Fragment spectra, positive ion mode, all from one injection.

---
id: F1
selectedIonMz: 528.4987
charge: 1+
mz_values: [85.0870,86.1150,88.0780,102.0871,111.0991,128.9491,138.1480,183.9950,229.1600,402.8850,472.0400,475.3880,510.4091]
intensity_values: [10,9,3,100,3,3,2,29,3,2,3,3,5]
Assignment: Ion formula probably C32H66NO4+. Much of the strong signal is not assigned to this ion. tR 1782 s.

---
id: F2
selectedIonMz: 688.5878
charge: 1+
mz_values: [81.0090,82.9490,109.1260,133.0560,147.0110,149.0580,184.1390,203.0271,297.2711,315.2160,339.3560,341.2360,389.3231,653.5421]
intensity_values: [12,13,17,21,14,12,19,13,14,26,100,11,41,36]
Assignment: Ion formula probably C43H78NO5+. Much of the strong signal is not assigned to this ion. tR 1782 s.

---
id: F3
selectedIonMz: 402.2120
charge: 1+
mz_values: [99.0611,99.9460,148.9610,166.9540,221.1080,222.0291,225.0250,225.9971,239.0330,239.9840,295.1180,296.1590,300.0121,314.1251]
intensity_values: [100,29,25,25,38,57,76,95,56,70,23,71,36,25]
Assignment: Likely siloxane background ion. This scan alone may not settle the call. tR 1782 s.

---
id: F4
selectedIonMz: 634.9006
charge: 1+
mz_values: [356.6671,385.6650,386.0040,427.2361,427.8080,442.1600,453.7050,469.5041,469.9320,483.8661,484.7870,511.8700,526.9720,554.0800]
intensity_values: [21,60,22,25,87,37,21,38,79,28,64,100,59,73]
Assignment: Likely inorganic or metal-containing ion. tR 1782 s.

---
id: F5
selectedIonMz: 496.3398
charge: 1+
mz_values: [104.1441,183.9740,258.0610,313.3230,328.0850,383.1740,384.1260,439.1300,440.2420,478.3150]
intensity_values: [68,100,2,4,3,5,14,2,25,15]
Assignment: Ion formula probably C24H51NO7P+. Much of the strong signal is not assigned to this ion. tR 1782 s.

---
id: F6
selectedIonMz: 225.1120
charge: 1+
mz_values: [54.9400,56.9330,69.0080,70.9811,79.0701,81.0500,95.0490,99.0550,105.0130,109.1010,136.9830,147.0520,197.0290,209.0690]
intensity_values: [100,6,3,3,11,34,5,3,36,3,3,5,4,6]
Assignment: The ion is C12H17O4+. This scan alone may not settle the call. tR 1782 s.

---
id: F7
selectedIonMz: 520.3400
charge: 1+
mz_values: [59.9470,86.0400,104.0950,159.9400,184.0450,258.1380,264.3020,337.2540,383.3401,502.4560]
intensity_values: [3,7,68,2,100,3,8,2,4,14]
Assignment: Ion formula probably C26H51NO7P+. tR 1782 s.

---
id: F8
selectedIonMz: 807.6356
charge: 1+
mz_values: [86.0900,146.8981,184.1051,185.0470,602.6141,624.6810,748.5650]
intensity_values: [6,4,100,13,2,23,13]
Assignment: Ion formula probably C45H89N2NaO6P+. This ion alone may not settle the call. Much of the strong signal is not assigned to this ion. tR 1782 s.

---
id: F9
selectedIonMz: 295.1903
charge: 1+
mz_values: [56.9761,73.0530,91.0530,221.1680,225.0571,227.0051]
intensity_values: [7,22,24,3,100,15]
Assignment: Likely siloxane background ion. This scan alone may not settle the call. tR 1782 s.

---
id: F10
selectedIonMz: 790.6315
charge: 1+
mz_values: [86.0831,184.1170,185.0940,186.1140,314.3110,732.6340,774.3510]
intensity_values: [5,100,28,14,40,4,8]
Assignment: Ion formula probably C44H89NO8P+. Much of the strong signal is not assigned to this ion. tR 1782 s.

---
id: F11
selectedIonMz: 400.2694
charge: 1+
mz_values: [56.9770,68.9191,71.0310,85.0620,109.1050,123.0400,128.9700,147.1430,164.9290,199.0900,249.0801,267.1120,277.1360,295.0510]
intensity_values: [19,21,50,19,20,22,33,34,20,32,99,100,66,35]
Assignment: Ion formula probably C21H38NO6+. Much of the strong signal is not assigned to this ion. tR 1783 s.

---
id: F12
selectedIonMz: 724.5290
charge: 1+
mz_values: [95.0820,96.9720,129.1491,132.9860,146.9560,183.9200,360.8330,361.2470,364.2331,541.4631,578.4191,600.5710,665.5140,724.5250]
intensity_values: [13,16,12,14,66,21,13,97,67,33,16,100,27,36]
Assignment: Ion formula probably C41H75NO7P+. This scan alone may not settle the call. tR 1783 s.

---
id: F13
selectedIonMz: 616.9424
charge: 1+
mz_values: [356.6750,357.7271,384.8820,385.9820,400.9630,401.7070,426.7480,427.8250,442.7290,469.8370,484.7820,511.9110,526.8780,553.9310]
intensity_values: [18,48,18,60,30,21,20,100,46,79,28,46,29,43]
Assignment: Likely inorganic or metal-containing ion. tR 1783 s.

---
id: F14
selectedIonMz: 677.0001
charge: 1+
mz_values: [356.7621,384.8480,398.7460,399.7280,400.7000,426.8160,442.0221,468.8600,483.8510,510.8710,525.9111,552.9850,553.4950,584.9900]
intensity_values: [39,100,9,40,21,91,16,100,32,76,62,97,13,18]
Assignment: Likely inorganic or metal-containing ion. tR 1783 s.

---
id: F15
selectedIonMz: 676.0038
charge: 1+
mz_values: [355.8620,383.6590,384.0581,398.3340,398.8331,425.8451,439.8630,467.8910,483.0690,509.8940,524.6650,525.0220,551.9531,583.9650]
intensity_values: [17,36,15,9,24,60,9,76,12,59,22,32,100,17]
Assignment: Likely inorganic or metal-containing ion. tR 1784 s.

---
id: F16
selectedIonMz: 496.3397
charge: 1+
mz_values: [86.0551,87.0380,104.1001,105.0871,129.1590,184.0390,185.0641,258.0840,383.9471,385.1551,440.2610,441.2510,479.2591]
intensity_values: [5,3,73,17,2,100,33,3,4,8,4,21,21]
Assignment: Ion formula probably C24H51NO7P+. tR 1784 s.

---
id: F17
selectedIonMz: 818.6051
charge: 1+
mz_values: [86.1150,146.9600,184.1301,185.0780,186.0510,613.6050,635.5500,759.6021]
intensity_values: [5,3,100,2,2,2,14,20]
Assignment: Ion formula probably C48H85NO7P+. This scan alone may not settle the call. Much of the strong signal is not assigned to this ion. tR 1784 s.

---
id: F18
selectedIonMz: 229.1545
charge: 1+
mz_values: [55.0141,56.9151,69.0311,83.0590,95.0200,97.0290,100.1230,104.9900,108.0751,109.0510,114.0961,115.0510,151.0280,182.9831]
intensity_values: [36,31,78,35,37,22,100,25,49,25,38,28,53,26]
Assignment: Ion formula probably C11H21N2O3+. This scan alone may not settle the call. tR 1784 s.

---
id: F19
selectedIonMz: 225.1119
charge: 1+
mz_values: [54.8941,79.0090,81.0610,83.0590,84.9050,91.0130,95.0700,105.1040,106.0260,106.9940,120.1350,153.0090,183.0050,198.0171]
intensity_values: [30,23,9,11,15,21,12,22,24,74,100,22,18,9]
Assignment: The ion is C12H17O4+. This scan alone may not settle the call. Much of the strong signal is not assigned to this ion. tR 1784 s.

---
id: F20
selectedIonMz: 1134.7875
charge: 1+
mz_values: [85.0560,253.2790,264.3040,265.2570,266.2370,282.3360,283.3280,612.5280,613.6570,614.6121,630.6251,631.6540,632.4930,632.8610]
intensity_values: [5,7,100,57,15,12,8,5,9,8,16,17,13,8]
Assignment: Ion formula probably C60H112NO18+. Much of the strong signal is not assigned to this ion. tR 1784 s.

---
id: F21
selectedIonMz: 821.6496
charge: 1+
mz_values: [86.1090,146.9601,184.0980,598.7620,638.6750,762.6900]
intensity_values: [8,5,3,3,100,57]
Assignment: The ion is C46H91N2NaO6P+. This scan alone may not settle the call. tR 1785 s.

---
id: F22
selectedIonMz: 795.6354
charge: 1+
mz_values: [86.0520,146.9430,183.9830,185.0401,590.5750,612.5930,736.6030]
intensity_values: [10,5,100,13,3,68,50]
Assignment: Ion formula probably C44H89N2NaO6P+. This scan alone may not settle the call. tR 1785 s.

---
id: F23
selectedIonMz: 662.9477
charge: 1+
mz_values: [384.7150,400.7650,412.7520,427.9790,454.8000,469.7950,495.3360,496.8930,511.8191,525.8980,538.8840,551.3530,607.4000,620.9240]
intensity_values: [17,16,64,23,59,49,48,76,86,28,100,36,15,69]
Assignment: Likely inorganic or metal-containing ion. tR 1785 s.

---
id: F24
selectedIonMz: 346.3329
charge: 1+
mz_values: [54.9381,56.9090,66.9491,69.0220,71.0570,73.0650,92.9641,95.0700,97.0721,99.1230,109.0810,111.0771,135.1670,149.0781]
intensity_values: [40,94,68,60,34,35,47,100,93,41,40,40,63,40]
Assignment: Formula: undetermined. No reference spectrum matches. tR 1785 s.

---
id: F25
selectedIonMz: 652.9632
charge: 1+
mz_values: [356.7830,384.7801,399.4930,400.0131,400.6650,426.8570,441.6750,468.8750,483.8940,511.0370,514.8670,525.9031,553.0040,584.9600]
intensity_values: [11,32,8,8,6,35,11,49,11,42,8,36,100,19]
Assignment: Likely inorganic or metal-containing ion. tR 1785 s.

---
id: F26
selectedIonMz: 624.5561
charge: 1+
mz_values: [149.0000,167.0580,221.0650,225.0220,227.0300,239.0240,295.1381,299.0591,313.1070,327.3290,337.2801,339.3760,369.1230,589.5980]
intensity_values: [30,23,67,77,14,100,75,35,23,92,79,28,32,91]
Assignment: Ion formula probably C38H74NO5+. Much of the strong signal is not assigned to this ion. tR 1785 s.

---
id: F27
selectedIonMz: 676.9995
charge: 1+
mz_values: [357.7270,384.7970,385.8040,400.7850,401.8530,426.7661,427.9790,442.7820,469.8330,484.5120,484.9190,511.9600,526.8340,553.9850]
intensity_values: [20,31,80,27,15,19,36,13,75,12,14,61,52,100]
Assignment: Likely inorganic or metal-containing ion. tR 1785 s.

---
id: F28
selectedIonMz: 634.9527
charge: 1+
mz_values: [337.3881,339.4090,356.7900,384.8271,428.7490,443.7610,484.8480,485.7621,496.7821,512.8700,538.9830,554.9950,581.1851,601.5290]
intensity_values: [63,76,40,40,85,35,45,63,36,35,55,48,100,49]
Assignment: Likely inorganic or metal-containing ion. tR 1786 s.

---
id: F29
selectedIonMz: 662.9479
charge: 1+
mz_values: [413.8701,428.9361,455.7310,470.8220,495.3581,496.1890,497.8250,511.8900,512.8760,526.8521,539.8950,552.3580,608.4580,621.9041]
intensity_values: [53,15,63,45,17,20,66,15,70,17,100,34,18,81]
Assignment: Likely inorganic or metal-containing ion. tR 1786 s.

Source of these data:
Organism: Homo sapiens
Instrument: Orbitrap Eclipse
Run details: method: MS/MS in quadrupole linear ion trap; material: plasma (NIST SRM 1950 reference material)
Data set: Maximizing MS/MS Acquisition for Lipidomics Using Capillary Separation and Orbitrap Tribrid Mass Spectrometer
Keywords: lipidomics, nanoLC, tribrid instrument
